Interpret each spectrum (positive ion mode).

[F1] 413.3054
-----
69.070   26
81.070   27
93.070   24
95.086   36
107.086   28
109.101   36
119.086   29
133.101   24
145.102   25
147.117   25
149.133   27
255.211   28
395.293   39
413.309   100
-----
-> Fragments with one fitting formula: 149.133 C11H17+, 147.117 C11H15+, 145.102 C11H13+, 133.101 C10H13+, 119.086 C9H11+, 109.101 C8H13+, 107.086 C8H11+, 95.086 C7H11+, 93.070 C7H9+, 81.070 C6H9+, 69.070 C5H9+. No confident formula. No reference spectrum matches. Eluted at 6.0 min.

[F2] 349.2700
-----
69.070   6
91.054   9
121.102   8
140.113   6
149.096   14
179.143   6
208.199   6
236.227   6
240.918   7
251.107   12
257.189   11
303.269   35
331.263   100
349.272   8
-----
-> Fragments with one fitting formula: 149.096 C10H13O+, 121.102 C9H13+, 91.054 C7H7+, 69.070 C5H9+. No confident formula. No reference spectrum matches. Eluted at 6.0 min.

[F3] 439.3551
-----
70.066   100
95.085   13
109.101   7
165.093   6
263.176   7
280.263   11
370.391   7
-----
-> Fragments with one fitting formula: 109.101 C8H13+, 95.085 C7H11+, 70.066 C4H8N+. Commonly read as 70.066 (proline immonium), though other structures fit. No confident formula. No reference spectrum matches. Eluted at 7.4 min.

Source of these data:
Sample origin: Rattus norvegicus
Instrument: Q Exactive
Preparation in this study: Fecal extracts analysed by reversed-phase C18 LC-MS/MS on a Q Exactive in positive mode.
Material: feces
Setting: normal light-dark cycle
Treatment: prebiotic diet
Dataset: ONR Primary - Rat - fecal
Repository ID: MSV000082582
